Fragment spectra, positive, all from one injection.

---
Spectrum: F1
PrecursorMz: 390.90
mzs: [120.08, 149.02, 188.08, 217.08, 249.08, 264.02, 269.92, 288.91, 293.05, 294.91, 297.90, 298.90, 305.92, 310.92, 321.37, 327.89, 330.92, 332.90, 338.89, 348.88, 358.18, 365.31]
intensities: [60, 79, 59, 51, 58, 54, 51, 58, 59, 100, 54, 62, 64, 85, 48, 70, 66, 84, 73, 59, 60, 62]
Reads as inorganic or metal-containing ion. tR 276 s.

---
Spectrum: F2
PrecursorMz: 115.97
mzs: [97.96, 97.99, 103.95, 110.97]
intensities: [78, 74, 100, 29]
Reads as inorganic or metal-containing ion. tR 86 s.

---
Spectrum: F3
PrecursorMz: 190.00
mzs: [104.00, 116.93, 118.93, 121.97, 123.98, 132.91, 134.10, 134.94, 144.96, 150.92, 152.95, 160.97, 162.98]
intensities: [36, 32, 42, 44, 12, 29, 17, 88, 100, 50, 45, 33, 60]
Reads as inorganic or metal-containing ion. tR 143 s.

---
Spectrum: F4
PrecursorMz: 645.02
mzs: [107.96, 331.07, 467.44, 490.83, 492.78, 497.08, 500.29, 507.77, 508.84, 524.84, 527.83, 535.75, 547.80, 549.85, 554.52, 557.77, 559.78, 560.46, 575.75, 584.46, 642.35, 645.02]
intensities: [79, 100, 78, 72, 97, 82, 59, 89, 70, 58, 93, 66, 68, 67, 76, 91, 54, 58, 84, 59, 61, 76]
Reads as inorganic or metal-containing ion. tR 147 s.

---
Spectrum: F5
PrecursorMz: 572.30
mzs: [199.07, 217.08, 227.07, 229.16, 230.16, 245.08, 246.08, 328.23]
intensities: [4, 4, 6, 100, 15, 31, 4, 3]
Ion C25H42N5O10+, likely [M+H]+ of C25H41N5O10; structure open. This scan alone may not settle the call. tR 188 s.

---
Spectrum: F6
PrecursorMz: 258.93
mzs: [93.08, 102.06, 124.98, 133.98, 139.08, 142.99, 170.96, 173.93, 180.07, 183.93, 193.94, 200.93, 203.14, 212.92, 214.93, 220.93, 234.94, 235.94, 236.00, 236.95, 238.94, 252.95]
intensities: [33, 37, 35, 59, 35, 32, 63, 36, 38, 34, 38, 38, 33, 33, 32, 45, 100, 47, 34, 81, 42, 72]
Reads as inorganic or metal-containing ion. tR 101 s.

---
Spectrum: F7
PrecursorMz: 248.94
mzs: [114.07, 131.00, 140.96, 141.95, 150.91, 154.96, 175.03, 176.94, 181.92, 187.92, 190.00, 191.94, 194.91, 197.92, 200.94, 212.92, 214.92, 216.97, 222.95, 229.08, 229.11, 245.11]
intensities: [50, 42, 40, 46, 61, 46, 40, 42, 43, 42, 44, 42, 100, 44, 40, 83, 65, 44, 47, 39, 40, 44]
Reads as inorganic or metal-containing ion. tR 137 s.

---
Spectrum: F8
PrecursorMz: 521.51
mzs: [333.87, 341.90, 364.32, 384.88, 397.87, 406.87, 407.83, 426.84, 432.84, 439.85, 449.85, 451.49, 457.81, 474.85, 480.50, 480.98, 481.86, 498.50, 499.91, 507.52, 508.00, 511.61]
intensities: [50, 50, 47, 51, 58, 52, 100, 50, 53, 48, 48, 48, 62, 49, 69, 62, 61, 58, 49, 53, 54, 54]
Reads as inorganic or metal-containing ion. tR 108 s.

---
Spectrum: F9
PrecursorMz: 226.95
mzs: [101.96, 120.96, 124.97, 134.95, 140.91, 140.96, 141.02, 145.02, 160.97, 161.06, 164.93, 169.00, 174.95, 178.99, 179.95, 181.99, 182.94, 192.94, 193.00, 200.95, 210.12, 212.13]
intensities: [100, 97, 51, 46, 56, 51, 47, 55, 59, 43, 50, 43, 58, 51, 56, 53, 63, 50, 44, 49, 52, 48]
Reads as inorganic or metal-containing ion. tR 292 s.

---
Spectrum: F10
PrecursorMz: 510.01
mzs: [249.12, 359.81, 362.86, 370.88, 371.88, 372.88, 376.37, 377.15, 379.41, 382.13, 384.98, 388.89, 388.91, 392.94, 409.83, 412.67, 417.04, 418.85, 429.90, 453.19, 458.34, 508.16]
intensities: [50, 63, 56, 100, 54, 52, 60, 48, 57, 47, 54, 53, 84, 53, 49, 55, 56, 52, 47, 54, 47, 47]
Reads as inorganic or metal-containing ion. tR 77 s.

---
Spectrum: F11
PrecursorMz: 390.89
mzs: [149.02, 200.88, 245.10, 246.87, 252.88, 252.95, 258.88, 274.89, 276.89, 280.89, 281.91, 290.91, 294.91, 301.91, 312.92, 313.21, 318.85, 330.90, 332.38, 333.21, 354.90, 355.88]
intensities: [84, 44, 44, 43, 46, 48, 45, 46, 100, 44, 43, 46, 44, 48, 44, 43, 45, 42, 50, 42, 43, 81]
Reads as inorganic or metal-containing ion. tR 136 s.

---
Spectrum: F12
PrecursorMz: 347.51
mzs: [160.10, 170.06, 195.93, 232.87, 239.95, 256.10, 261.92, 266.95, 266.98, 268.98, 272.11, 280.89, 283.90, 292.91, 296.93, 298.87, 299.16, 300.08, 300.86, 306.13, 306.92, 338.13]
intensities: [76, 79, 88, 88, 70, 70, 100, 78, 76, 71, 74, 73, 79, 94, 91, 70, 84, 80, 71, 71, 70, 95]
Reads as inorganic or metal-containing ion. tR 244 s.

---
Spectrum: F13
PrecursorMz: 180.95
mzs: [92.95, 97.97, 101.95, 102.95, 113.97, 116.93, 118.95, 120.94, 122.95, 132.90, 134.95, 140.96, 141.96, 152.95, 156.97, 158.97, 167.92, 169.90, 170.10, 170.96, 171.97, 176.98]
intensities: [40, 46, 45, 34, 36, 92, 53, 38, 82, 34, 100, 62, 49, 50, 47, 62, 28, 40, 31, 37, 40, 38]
Reads as inorganic or metal-containing ion. tR 208 s.

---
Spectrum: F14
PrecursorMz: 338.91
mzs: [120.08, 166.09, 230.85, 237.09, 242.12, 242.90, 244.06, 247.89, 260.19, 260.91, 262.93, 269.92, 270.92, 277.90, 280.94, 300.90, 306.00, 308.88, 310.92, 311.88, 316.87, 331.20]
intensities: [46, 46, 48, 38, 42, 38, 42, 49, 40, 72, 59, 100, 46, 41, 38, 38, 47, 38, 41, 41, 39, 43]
Reads as inorganic or metal-containing ion. tR 146 s.

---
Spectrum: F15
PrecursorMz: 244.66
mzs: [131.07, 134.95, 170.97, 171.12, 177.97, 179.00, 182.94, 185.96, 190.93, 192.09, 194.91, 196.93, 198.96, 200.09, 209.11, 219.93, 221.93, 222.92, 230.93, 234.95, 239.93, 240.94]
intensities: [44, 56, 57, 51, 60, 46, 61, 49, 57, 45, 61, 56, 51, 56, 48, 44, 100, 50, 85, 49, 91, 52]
Reads as inorganic or metal-containing ion. tR 131 s.

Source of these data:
Organism: Homo sapiens
Instrument: maXis
Sample metadata: method: Bruker maXis qTOF, positive mode, LC-MS/MS; extract: ethyl acetate then methanol; clinical group: cystic fibrosis; material: sputum
Project: CF Sputum Samples Exacerbation Longitudinal
Keywords: cystic fibrosis, sputum
Accession: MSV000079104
